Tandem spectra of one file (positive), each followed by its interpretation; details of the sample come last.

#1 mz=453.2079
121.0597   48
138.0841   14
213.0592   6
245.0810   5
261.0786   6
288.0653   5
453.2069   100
Tentative composition C24H31F2O6+. It comes off at 0.3 min.

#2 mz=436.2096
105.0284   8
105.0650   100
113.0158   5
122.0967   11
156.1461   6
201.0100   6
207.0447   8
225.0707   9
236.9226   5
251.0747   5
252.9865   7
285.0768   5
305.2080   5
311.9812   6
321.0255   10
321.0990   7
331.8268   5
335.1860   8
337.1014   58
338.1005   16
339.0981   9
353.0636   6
Fragments with one fitting formula: 122.0967 C8H12N+, 105.0650 C3H9N2O2+. It comes off at 1.1 min.

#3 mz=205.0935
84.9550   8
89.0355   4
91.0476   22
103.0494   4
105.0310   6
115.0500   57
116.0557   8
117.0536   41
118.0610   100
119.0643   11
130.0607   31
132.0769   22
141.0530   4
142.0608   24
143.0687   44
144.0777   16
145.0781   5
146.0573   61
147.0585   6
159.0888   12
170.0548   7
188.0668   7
Mass differences fit CH2O2 to 159.0888, C2H5NO2 to 130.0607. Fragments with one fitting formula: 115.0500 C4H7N2O2+. It comes off at 2.3 min.

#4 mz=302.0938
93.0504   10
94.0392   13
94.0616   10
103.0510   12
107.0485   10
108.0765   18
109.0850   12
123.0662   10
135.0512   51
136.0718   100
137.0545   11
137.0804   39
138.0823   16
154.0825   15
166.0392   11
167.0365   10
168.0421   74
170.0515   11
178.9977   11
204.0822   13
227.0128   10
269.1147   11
Mass differences fit C5H8O4 to 170.0515. Fragments with one fitting formula: 94.0392 C4H4N3+. It comes off at 2.9 min.

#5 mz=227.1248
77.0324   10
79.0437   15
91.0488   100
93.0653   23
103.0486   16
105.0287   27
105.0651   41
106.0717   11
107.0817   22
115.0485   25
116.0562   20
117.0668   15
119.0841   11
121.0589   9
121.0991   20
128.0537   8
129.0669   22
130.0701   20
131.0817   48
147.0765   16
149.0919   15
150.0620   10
Fragments with one fitting formula: 149.0919 C5H13N2O3+, 105.0651 C3H9N2O2+. It comes off at 3.3 min.

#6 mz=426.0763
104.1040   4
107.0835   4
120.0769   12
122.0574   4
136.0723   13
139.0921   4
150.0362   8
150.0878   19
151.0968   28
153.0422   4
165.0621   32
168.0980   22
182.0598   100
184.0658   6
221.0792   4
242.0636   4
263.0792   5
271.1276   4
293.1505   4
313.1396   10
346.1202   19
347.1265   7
Tentative composition C17H20N3O6S2+. It comes off at 3.3 min.
Peak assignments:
  m/z 120.0769 C3H10N3O2+
  m/z 150.0362 C8H8NS+
  m/z 150.0878 C4H12N3O3+
  m/z 346.1202 C17H20N3O3S+

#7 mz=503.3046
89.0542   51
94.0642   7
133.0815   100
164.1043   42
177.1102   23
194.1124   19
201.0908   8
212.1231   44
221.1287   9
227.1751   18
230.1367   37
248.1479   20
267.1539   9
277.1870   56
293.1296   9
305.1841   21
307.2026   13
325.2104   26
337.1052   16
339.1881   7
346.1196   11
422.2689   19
The ion is C22H47O12+. A better scan would help confirm this. Much of the strong signal is not assigned to this ion. It comes off at 3.4 min.

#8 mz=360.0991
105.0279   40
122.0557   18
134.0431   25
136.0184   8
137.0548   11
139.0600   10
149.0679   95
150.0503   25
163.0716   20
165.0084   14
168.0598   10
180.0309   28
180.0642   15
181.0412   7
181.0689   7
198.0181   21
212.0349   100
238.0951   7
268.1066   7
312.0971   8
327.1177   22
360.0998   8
[M+H]+ of C17H17N3O4S, probably Omeprazole sulfide 5-carboxylic acid, COc1ccc2nc(SCc3ncc(C(=O)O)c(OC)c3C)[nH]c2c1. Class: Benzimidazoles. It comes off at 3.4 min.
Structure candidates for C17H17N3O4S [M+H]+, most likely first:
  79% Omeprazole sulfide 5-carboxylic acid, COc1ccc2nc(SCc3ncc(C(=O)O)c(OC)c3C)[nH]c2c1
  4% COC(=O)c1c[nH]c(CSc2nc3ccc(OC)cc3[nH]2)c(C)c1=O (in silico)
  17% something else
Peak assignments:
  m/z 137.0548 C3H9N2O4+
  m/z 150.0503 C3H8N3O4+
  m/z 163.0716 C5H11N2O4+
  m/z 168.0598 C9H12OS+•
  m/z 180.0642 C9H10NO3+ from *Cc1ncc(C(=O)O)c(OC)c1C
  m/z 268.1066 C15H14N3O2+
  m/z 312.0971 C16H14N3O4+
  m/z 360.0998 C17H18N3O4S+ (precursor)

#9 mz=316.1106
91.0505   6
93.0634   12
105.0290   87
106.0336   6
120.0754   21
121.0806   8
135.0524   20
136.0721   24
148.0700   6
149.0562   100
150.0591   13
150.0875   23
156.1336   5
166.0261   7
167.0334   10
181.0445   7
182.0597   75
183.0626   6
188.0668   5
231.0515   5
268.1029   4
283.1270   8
Tentative composition C16H18N3O2S+. Much of the strong signal is not assigned to this ion. It comes off at 3.4 min.

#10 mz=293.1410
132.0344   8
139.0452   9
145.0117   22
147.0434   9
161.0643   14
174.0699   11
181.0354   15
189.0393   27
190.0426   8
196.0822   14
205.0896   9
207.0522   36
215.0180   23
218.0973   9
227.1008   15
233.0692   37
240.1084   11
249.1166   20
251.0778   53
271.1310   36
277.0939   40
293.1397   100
Probably not a sample metabolite as such: calcium adduct ion, CaC15H25O3+. It comes off at 3.5 min.

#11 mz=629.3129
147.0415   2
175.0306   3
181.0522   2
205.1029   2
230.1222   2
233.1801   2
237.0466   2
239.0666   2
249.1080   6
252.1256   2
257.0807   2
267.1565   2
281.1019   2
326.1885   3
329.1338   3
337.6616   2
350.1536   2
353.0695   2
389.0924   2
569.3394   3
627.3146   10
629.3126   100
Unassigned. It comes off at 3.6 min.

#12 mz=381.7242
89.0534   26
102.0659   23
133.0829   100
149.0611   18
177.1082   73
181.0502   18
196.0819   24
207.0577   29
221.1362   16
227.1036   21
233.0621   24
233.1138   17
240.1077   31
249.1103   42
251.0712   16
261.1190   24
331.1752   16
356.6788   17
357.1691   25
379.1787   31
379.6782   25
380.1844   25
Fragments with one fitting formula: 102.0659 C3H8N3O+. It comes off at 3.6 min.

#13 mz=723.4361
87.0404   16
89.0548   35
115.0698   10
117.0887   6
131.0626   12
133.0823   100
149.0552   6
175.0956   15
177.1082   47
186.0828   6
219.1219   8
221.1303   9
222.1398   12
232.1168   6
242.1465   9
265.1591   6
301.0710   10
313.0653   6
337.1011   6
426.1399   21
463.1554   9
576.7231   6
Tentative composition C32H67O17+. Another ion of the same compound would help confirm this. Much of the strong signal is not assigned to this ion. It comes off at 3.8 min.

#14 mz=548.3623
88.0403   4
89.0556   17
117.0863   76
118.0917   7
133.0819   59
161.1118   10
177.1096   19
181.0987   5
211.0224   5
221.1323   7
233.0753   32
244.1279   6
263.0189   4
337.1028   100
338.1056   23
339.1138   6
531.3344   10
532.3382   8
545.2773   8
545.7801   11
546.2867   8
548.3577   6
Tentative composition C24H54NO12+. The call may need more than this one scan. Much of the strong signal is not assigned to this ion. It comes off at 3.8 min.

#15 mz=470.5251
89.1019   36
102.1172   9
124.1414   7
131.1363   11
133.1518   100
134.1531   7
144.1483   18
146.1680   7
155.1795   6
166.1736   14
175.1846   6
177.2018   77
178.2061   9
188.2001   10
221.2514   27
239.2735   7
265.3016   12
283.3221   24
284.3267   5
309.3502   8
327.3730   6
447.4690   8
Fragments with one fitting formula: 155.1795 C11H23+, 144.1483 C7H18N3+. It comes off at 3.9 min.

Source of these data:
Species: Homo sapiens
Acquired on: maXis
Study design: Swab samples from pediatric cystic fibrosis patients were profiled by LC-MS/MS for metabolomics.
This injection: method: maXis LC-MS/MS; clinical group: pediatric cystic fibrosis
Study: Pediatric CF samples
